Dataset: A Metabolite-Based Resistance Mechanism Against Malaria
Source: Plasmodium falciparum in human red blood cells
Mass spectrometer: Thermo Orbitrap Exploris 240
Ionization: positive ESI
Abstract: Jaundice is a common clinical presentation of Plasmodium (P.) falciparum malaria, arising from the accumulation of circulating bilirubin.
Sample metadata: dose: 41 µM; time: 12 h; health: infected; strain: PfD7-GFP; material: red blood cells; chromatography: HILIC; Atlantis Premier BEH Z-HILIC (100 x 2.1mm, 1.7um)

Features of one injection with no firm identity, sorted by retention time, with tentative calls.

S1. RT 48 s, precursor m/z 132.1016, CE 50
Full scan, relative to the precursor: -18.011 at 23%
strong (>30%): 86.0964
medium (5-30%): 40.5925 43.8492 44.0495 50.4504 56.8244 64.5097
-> Mass differences fit CH2O2 to 86.0964. Main product ions: 86.0964 C5H12N+, 44.0495 C2H6N+. Likely formula C6H13NO2 ([M+H]+, ion C6H14NO2+). Class: Carboxylic acids and derivatives. (p = 0.99).
Possible structures for C6H13NO2 [M+H]+ (probability): Leucine, CC(C)CC(N)C(=O)O 38%; not listed 62%

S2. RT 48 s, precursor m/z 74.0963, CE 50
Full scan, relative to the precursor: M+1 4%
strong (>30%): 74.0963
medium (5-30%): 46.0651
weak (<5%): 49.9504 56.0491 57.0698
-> Mass differences fit NH3 to 57.0698, C2H4 to 46.0651. Ion formula C4H12N+; adduct and structure open. Class: Organonitrogen compounds. May be an in-source fragment. (p = 1.00)

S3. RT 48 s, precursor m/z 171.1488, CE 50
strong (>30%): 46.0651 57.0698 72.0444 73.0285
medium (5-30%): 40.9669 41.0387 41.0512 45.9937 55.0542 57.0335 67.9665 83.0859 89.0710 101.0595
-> Tentatively 3-Cyclohexyl-1,1-dimethylurea, CN(C)C(=O)NC1CCCCC1 (C9H18N2O, [M+H]+). (p = 0.52) The spectrum may be mixed.
Possible structures for C9H18N2O [M+H]+ (probability): 3-Cyclohexyl-1,1-dimethylurea, CN(C)C(=O)NC1CCCCC1 52%; N,N,4,4,6-pentamethyl-5,6-dihydro-1,3-oxazin-2-amine, CC1CC(C)(C)N=C(N(C)C)O1 5%; not listed 43%

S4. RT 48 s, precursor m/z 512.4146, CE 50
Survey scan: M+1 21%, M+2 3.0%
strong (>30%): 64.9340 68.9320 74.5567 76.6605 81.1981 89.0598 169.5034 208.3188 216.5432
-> Ion formula probably C26H58NO8+. Much of the strong signal is not assigned to this ion.

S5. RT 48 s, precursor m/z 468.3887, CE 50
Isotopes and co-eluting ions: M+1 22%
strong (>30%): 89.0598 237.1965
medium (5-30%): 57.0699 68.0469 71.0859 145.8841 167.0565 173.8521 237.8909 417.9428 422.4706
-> Ion formula probably C24H54NO7+. A better scan would help confirm this.

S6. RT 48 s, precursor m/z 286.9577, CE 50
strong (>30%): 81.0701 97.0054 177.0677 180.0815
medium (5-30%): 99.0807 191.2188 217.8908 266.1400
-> Ion formula C6H13Cl3O4P+; adduct and structure open. What was isolated is the M+2 isotope of that ion. The spectrum may be mixed.

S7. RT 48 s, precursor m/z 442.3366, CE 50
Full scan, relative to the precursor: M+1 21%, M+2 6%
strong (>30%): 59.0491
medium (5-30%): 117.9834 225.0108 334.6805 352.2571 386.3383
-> Tentatively PPG (7), CC(O)COC(C)COC(C)COC(C)COC(C)COC(C)COC(C)CO (C21H44O8, [M+NH4]+). A better scan would help confirm this. (p = 0.53).
Possible structures for C21H44O8 [M+NH4]+ (probability): PPG (7), CC(O)COC(C)COC(C)COC(C)COC(C)COC(C)COC(C)CO 53%; not listed 47%

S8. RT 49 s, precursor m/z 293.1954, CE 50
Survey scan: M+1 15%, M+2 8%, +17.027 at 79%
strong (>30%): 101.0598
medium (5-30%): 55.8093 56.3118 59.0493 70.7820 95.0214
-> Ion formula C14H29O6+; adduct and structure open. (p = 0.99).
Possible structures for C14H28O6 [M+H]+ (probability): CC(=O)OC(C)COC(C)COC(C)COC(C)CO (in silico) 10%; CC(=O)OC(C)COC(C)COCC(C)OCC(C)O (in silico) 3%; not listed 87%

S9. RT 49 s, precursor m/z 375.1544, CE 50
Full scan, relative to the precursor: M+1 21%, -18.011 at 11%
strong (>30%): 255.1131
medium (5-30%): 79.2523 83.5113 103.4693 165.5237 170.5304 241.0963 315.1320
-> Ion formula C19H23N2O6+; adduct and structure open.

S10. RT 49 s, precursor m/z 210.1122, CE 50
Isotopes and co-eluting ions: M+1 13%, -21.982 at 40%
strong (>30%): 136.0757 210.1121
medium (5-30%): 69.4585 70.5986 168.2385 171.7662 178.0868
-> Mass differences fit CH4O to 178.0868. Main product ions: 178.0868 C10H12NO2+, 136.0757 C8H10NO+. Ion formula C11H16NO3+; adduct and structure open. (p = 0.99)

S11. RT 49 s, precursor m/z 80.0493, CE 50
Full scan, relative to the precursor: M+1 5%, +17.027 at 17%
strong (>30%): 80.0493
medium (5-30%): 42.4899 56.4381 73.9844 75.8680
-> Ion formula C5H6N+; adduct and structure open. May be an in-source fragment.

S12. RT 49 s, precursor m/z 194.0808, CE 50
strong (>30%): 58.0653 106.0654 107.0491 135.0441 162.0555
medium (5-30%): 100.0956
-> Mass differences fit CH4O to 162.0555. Ion formula C10H12NO3+; adduct and structure open. A better scan would help confirm this. (p = 0.98) The spectrum may be mixed.

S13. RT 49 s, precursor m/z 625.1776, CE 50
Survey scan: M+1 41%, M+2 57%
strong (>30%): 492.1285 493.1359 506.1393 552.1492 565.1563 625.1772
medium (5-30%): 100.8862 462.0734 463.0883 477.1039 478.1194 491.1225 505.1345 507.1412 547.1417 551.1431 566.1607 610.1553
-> Mass differences fit C2H4O2 to 565.1563, C5H8O4 to 493.1359.

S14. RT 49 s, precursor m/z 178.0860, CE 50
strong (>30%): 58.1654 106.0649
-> Ion formula C10H12NO2+; adduct and structure open. A better scan would help confirm this. (p = 0.95)

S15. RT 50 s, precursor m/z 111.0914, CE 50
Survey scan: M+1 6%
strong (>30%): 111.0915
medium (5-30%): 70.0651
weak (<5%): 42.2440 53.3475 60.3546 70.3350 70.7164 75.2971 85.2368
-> Ion formula C6H11N2+; adduct and structure open. A better scan would help confirm this. (p = 0.97)

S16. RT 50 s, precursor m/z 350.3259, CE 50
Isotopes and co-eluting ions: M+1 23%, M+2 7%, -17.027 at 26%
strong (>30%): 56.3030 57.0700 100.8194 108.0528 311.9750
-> Ion formula probably C19H44NO4+. A better scan would help confirm this. Much of the strong signal is not assigned to this ion.

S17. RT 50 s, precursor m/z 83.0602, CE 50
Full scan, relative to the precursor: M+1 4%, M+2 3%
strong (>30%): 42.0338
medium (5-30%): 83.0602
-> Ion formula C4H7N2+; adduct and structure open. A better scan would help confirm this. (p = 0.98)

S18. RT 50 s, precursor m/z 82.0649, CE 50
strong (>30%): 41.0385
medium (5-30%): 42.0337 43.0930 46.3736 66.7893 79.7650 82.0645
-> Assigned ions: 42.0337 C2H4N+, 41.0385 C3H5+. Ion formula C5H8N+; adduct and structure open. (p = 0.98)

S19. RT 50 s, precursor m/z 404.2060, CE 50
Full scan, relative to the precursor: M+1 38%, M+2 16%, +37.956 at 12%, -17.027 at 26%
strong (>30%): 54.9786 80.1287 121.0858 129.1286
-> Ion formula probably C22H30NO6+.

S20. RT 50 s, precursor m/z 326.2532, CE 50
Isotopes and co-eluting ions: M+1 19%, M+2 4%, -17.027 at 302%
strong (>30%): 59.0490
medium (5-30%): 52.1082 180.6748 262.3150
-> Ion formula C15H36NO6+; adduct and structure open. This ion alone may not settle the call. (p = 0.98)

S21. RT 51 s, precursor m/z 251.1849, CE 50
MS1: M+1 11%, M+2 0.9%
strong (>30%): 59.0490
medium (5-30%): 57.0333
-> Tentatively Tetrapropylene glycol, CC(O)COC(C)COC(C)COC(C)CO (C12H26O5, [M+H]+). Class: Organooxygen compounds. (p = 0.53).
Possible structures for C12H26O5 [M+H]+ (probability): Tetrapropylene glycol, CC(O)COC(C)COC(C)COC(C)CO 53%; CC(O)COCC(C)OC(C)COCC(C)O 7%; 1-[2-[2-(2-hydroxypropoxy)propoxy]propoxy]propan-2-ol, CC(O)COCC(C)OCC(C)OCC(C)O 6%; 3-[3-[3-(3-hydroxypropoxy)propoxy]propoxy]propan-1-ol, OCCCOCCCOCCCOCCCO 4%; not listed 30%

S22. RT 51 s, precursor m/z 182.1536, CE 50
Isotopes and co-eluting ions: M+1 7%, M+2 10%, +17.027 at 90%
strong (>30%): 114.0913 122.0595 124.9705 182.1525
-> Mass differences fit C5H8 to 114.0913. Likely formula C11H19NO ([M+H]+, ion C11H20NO+). (p = 0.80)
